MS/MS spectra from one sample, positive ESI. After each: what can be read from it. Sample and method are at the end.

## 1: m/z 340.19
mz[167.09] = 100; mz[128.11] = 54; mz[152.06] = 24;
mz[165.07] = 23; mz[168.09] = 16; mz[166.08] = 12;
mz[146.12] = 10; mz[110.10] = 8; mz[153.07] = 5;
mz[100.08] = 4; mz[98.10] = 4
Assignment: Tentative composition C21H26NO3+. Likely class: Benzene and substituted derivatives. Estimated probability 0.73. Retention 240 s.

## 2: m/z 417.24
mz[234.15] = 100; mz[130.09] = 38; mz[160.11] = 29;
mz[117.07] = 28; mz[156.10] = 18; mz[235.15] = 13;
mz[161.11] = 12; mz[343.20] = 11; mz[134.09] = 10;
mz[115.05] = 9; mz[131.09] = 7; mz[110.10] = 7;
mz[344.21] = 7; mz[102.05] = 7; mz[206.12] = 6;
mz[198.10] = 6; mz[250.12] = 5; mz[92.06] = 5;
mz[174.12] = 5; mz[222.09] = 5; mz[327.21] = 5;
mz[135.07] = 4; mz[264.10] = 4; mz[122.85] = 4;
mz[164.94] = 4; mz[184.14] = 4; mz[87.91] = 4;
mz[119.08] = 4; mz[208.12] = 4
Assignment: Tentatively ramipril, CCOC(=O)C(CCc1ccccc1)NC(C)C(=O)N1C(C(=O)O)CC2CCCC21 or a related isomer (C23H32N2O5, [M+H]+). Estimated probability 0.63. Retention 243 s.
Ranked candidates for C23H32N2O5 [M+H]+: ramipril, CCOC(=O)C(CCc1ccccc1)NC(C)C(=O)N1C(C(=O)O)CC2CCCC21, p=0.63; Zabicipril, CCOC(=O)C(CCc1ccccc1)NC(C)C(=O)N1C2CCC(CC2)C1C(=O)O, p=0.22; not listed, p=0.15

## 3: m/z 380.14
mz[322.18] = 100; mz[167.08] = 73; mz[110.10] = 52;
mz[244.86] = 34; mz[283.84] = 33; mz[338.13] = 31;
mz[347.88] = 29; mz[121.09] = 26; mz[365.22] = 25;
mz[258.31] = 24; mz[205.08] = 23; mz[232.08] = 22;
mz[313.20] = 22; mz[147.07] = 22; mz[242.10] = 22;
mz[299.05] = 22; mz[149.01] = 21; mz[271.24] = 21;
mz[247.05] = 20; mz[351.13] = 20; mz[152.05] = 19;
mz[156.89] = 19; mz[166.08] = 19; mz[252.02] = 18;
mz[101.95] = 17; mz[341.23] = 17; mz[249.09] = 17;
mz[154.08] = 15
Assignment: Tentative composition C21H24ClNNaO2+. This ion alone may not settle the call. Retention 254 s.

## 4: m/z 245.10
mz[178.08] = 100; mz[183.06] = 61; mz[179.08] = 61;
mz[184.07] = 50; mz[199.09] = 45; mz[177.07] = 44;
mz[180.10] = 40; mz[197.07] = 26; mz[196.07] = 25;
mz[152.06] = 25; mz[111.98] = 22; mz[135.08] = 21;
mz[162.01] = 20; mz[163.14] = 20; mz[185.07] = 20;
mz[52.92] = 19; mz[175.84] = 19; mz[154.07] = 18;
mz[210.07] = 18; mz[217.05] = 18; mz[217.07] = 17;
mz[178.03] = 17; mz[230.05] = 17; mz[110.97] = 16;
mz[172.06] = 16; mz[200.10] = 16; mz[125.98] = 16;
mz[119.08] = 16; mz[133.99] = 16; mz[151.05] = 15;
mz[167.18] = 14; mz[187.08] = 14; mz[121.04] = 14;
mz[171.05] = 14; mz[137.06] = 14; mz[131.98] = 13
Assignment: Tentatively Flurbiprofen, CC(C(=O)O)c1ccc(-c2ccccc2)c(F)c1 (C15H13FO2, [M+H]+). Retention 310 s.

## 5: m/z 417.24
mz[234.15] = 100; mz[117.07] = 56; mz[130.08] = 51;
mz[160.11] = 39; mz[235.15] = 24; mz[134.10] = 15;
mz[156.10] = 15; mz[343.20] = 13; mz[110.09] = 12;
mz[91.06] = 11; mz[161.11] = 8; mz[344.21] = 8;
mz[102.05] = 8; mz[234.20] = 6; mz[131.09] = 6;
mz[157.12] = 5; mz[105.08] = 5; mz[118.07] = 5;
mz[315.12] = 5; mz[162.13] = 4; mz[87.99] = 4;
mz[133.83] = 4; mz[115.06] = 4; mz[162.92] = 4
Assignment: Tentatively ramipril, CCOC(=O)C(CCc1ccccc1)NC(C)C(=O)N1C(C(=O)O)CC2CCCC21 or a related isomer (C23H32N2O5, [M+H]+). Likely class: Carboxylic acids and derivatives. Estimated probability 0.63. Retention 240 s.
Ranked candidates for C23H32N2O5 [M+H]+: ramipril, CCOC(=O)C(CCc1ccccc1)NC(C)C(=O)N1C(C(=O)O)CC2CCCC21, p=0.63; Zabicipril, CCOC(=O)C(CCc1ccccc1)NC(C)C(=O)N1C2CCC(CC2)C1C(=O)O, p=0.22; not listed, p=0.15

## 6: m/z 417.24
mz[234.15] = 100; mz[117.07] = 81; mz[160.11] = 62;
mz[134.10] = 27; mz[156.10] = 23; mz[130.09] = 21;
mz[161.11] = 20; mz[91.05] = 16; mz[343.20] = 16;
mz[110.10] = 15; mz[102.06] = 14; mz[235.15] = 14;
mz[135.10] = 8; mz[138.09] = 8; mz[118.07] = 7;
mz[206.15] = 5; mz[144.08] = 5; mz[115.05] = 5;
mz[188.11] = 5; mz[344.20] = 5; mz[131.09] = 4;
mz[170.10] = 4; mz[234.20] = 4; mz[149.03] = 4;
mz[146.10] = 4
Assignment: Tentatively ramipril, CCOC(=O)C(CCc1ccccc1)NC(C)C(=O)N1C(C(=O)O)CC2CCCC21 or a related isomer (C23H32N2O5, [M+H]+). Estimated probability 0.63. Retention 241 s.
Ranked candidates for C23H32N2O5 [M+H]+: ramipril, CCOC(=O)C(CCc1ccccc1)NC(C)C(=O)N1C(C(=O)O)CC2CCCC21, p=0.63; Zabicipril, CCOC(=O)C(CCc1ccccc1)NC(C)C(=O)N1C2CCC(CC2)C1C(=O)O, p=0.22; not listed, p=0.15

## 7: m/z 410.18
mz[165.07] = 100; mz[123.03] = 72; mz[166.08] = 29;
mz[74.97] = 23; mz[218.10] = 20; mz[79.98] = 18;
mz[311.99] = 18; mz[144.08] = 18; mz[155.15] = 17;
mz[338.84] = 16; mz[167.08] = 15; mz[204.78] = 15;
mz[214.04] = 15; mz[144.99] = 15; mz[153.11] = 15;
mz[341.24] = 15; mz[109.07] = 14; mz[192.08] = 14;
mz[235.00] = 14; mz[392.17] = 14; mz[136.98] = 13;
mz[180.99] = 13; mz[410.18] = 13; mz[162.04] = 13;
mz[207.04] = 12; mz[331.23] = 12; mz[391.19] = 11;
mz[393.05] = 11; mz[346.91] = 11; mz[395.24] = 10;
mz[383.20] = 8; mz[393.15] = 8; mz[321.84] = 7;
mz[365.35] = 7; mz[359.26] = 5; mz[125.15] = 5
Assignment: Tentatively Trifluperidol, O=C(CCCN1CCC(O)(c2cccc(C(F)(F)F)c2)CC1)c1ccc(F)cc1 (C22H23F4NO2, [M+H]+). Likely class: Organooxygen compounds. Estimated probability 0.56. Retention 254 s.
Ranked candidates for C22H23F4NO2 [M+H]+: Trifluperidol, O=C(CCCN1CCC(O)(c2cccc(C(F)(F)F)c2)CC1)c1ccc(F)cc1, p=0.56; O=C(CCCN1CCC(O)(c2ccc(C(F)(F)F)cc2)CC1)c1ccc(F)cc1, p=0.04; not listed, p=0.40

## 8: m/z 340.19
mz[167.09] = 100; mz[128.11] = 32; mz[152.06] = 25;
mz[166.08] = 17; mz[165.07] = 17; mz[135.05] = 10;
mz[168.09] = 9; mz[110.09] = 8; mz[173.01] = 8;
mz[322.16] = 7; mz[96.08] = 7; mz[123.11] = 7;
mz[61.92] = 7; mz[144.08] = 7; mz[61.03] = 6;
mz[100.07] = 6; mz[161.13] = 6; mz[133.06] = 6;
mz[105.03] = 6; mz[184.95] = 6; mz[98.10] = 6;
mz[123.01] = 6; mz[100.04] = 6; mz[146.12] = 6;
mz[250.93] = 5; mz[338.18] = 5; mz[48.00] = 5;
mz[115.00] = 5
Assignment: Tentative composition C21H26NO3+. Estimated probability 0.73. Retention 237 s.

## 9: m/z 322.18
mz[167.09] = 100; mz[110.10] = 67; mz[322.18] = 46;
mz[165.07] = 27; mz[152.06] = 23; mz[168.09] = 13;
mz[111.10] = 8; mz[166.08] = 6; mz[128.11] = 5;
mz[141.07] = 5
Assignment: Tentative composition C21H24NO2+. This scan alone may not settle the call. Estimated probability 0.69. Retention 241 s.

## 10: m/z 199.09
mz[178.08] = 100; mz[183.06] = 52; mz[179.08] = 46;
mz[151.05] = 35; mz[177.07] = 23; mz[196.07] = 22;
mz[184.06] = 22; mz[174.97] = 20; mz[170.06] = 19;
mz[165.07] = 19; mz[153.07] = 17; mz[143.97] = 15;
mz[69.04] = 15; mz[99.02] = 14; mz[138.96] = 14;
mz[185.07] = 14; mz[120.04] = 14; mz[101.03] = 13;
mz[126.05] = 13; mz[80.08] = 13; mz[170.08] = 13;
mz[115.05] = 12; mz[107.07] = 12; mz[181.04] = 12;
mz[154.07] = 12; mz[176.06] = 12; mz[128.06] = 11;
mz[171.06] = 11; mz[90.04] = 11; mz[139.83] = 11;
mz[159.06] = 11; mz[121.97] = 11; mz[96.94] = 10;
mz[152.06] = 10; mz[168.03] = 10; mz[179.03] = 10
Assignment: Tentative composition C14H12F+. Possibly formed in the source. Retention 310 s.

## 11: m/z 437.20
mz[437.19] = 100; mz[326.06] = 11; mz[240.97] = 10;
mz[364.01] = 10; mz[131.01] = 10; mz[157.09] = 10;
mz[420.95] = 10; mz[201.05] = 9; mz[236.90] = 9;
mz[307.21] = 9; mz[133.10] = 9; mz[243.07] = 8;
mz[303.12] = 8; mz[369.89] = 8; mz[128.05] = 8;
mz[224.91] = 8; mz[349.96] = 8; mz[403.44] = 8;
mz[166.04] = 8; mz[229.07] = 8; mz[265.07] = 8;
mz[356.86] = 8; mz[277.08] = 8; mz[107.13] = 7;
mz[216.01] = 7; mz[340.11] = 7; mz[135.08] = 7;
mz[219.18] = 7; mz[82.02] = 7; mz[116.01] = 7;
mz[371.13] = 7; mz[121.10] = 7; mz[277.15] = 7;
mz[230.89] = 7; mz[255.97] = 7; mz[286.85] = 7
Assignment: Tentative composition C24H30NaO6+. This ion alone may not settle the call. Retention 314 s.

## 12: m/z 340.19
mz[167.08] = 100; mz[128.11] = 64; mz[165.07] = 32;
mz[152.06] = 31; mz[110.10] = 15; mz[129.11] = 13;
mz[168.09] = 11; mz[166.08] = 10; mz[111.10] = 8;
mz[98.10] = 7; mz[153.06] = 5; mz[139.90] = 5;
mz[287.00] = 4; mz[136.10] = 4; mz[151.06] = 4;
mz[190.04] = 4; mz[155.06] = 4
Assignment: Tentative composition C21H26NO3+. Likely class: Benzene and substituted derivatives. Estimated probability 0.73. Retention 238 s.

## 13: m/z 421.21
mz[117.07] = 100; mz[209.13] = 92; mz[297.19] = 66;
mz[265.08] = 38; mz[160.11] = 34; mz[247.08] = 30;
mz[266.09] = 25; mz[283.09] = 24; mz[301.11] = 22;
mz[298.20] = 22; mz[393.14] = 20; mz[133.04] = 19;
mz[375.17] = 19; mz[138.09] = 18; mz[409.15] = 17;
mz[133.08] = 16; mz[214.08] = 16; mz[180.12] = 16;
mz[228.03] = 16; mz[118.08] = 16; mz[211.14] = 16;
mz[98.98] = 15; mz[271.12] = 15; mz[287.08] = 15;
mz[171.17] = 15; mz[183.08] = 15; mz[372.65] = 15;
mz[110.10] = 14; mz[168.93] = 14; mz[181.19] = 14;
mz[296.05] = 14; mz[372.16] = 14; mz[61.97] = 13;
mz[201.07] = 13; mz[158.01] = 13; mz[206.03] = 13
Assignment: Tentative composition C23H30N2NaO4+. This ion alone may not settle the call. Estimated probability 0.72. Retention 303 s.

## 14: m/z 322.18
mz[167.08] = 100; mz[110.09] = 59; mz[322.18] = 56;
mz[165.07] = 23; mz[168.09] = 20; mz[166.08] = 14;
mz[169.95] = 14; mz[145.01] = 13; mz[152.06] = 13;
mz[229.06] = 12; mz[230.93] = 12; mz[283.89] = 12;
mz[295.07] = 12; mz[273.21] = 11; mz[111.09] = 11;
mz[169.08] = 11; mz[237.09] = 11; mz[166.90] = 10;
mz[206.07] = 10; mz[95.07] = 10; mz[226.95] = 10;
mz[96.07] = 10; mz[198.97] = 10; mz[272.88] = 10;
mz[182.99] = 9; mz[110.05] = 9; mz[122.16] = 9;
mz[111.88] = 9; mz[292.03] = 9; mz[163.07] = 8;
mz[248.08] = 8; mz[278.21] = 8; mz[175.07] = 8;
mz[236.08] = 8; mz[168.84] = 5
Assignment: Tentative composition C21H24NO2+. This scan alone may not settle the call. Estimated probability 0.69. Retention 238 s.

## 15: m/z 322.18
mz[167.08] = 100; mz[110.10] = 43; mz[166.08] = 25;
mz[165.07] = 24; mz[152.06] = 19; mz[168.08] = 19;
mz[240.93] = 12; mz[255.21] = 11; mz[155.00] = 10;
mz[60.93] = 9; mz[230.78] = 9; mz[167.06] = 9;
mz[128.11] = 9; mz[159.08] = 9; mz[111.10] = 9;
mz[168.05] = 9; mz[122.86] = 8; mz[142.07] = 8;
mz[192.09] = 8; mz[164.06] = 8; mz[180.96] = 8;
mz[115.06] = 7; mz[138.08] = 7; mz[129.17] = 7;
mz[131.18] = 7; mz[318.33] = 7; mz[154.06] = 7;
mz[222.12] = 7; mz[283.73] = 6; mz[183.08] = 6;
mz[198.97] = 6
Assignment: C21H24NO2+; most likely C21H23NO2 as [M+H]+. No structure assigned. Estimated probability 0.71. Retention 240 s.

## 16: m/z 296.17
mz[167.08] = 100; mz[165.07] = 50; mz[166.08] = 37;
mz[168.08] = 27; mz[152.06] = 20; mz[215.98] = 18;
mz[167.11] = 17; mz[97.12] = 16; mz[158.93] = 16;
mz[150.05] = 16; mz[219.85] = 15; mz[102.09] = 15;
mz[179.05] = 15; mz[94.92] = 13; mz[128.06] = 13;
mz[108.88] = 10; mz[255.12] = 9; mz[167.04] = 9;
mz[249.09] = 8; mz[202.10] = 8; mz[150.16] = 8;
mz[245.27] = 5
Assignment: Tentative composition C19H22NO2+. This scan alone may not settle the call. Retention 241 s.

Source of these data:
Instrument: maXis
Extract: methanol
Run type: standard
Dose: 10 µM
Data set: NIH Pharmacologically Active Library
Accession: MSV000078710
